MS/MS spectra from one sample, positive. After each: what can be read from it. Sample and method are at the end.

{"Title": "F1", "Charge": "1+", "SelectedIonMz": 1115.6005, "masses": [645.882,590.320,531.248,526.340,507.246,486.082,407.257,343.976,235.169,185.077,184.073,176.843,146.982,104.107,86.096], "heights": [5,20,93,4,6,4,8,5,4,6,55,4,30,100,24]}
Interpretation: Small ions: 104.107 C5H14NO+, 86.096 C5H12N+. Observed at 314 s. Energy setting: 27.5.

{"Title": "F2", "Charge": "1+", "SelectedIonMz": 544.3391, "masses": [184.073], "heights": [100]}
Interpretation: A weak lead: LPC 20:4, C28H50NO7P, [M+H]+. Estimated probability 0.53. Observed at 313 s. Energy setting: 27.5.

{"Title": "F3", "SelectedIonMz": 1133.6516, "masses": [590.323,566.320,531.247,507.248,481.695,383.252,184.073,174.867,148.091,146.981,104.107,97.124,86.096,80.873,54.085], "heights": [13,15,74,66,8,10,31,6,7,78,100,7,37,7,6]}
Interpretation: Small ions: 104.107 C5H14NO+, 86.096 C5H12N+. Observed at 314 s. Energy setting: 27.5.

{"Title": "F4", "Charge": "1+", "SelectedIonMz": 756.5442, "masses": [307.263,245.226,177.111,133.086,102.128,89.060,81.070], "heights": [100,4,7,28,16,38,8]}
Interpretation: Small ions: 133.086 C6H13O3+, 102.128 C6H16N+, 89.060 C4H9O2+, 81.070 C6H9+. Observed at 311 s. Energy setting: 27.5.

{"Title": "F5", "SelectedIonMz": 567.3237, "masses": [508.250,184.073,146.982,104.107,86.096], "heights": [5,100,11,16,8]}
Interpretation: Ion formula C28H50NNaO7P+; adduct and structure open. Likely class: Glycerophospholipids. The selected precursor is its M+1 isotope peak. Estimated probability 0.95. Observed at 310 s. Energy setting: 27.5.

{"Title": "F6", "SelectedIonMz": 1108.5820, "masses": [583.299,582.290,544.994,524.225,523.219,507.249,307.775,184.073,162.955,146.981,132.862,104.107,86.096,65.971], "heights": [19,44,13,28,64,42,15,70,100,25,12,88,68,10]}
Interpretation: Small ions: 104.107 C5H14NO+, 86.096 C5H12N+. Observed at 314 s. Energy setting: 27.5.

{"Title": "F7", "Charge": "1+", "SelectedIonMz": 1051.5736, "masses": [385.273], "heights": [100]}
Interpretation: Best ion formula, uncertain: C54H89N2O14P2+. Likely class: Glycerophospholipids. Estimated probability 0.81. Observed at 312 s. Energy setting: 27.5.

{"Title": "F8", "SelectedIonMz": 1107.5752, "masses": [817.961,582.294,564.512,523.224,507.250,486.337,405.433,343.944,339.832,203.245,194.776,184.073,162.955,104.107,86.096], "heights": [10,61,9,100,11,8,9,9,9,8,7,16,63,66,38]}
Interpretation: Small ions: 104.107 C5H14NO+, 86.096 C5H12N+. Observed at 314 s. Energy setting: 27.5.

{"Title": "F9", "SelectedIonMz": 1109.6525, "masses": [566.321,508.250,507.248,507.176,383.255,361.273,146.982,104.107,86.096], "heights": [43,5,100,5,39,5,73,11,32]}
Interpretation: Best ion formula, uncertain: C56H100N2NaO14P2+. Likely class: Glycerophospholipids. Estimated probability 0.88. Observed at 313 s. Energy setting: 27.5.
Fragment ions: 86.096 C5H12N+ | 104.107 C5H14NO+ | 146.982 C2H5NaO4P+

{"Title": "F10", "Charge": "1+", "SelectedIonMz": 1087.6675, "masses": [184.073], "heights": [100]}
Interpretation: Best ion formula, uncertain: C56H101N2O14P2+. Likely class: Glycerophospholipids. Estimated probability 0.85. Observed at 312 s. Energy setting: 27.5.

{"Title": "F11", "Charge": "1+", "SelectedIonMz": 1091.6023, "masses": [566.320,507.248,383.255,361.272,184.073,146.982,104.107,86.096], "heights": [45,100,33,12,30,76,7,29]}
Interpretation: Small ions: 104.107 C5H14NO+, 86.096 C5H12N+. Observed at 313 s. Energy setting: 27.5.

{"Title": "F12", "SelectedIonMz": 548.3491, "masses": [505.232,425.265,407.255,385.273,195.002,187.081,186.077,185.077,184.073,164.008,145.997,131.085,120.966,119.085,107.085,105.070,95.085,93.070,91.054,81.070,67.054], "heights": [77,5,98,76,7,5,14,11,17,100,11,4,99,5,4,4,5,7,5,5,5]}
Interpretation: Small ions: 119.085 C9H11+, 95.085 C7H11+, 93.070 C7H9+, 67.054 C5H7+. The spectrum may be mixed. Observed at 315 s. Energy setting: 27.5.

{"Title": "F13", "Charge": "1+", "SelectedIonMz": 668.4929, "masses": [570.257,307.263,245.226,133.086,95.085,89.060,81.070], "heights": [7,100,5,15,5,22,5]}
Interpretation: Ion C34H70NO11+, likely [M+NH4]+ of C34H66O11; structure open. Estimated probability 0.73. Observed at 316 s. Energy setting: 27.5.
Structure candidates for C34H66O11 [M+NH4]+, most likely first: CCCCCCC(O)CC=CCCCCCCCC(=O)OCCOCCOCCOCCOCCOCCOCCOCCO (in silico), p=0.12 | not listed, p=0.88
Fragment ions: 81.070 C6H9+ | 89.060 C4H9O2+ | 95.085 C7H11+ | 133.086 C6H13O3+ | 245.226 C18H29+ | 307.263 C20H35O2+

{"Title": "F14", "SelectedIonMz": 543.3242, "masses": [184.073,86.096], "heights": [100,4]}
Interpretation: Ion formula C26H50NNaO7P+; adduct and structure open. The selected precursor is its M+1 isotope peak. Estimated probability 0.96. Observed at 317 s. Energy setting: 27.5.

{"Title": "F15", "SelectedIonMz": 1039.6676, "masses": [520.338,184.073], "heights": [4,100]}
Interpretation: Probably LPC 18:2, C26H50NO7P, as [2M+H]+. Another ion of the same compound would help confirm this. Estimated probability 0.78. Observed at 318 s. Energy setting: 27.5.

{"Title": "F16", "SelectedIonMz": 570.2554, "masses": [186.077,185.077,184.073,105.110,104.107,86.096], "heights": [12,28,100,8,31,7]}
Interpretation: Small ions: 104.107 C5H14NO+, 86.096 C5H12N+. The spectrum may be mixed. Observed at 311 s. Energy setting: 27.5.

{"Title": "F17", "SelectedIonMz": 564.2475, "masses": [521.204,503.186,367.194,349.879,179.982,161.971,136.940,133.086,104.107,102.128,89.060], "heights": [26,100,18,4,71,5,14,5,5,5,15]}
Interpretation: Ion formula C27H44KNO7P+; adduct and structure open. Another ion of the same compound would help confirm this. Observed at 311 s. Energy setting: 27.5.

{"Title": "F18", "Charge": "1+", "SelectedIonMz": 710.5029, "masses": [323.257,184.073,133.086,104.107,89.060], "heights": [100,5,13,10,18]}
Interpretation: Best ion formula, uncertain: C36H72NO12+. The call may need more than this one scan. Estimated probability 0.63. Observed at 318 s. Energy setting: 27.5.
Structure candidates for C36H68O12 [M+NH4]+, most likely first: CCCCCCCCCCCC(=O)OCCOCCOCCOCCOCCOCCOCCOC(=O)CCCCCCCCC(=O)O (in silico), p=0.10 | not listed, p=0.90
Fragment ions: 89.060 C4H9O2+ | 133.086 C6H13O3+ | 323.257 C20H35O3+

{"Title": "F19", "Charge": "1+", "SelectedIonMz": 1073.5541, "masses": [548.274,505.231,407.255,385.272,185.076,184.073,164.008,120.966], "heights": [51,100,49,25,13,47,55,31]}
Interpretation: Best ion formula, uncertain: C54H88N2NaO14P2+. Another ion of the same compound would help confirm this. Estimated probability 0.74. Observed at 313 s. Energy setting: 27.5.
Fragment ions: 164.008 C2H8NNaO4P+

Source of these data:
Mass spectrometer: Thermo Q Exactive Orbitrap
Study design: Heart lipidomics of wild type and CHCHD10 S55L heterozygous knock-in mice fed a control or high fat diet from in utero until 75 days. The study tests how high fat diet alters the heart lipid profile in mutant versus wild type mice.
This injection: run type: pooled QC; method: positive mode; material: Heart; chromatography: Reversed phase; Imtakt Cadenza CD-C18 (150 x 2.1mm, 3um); sample source: Heart
Dataset: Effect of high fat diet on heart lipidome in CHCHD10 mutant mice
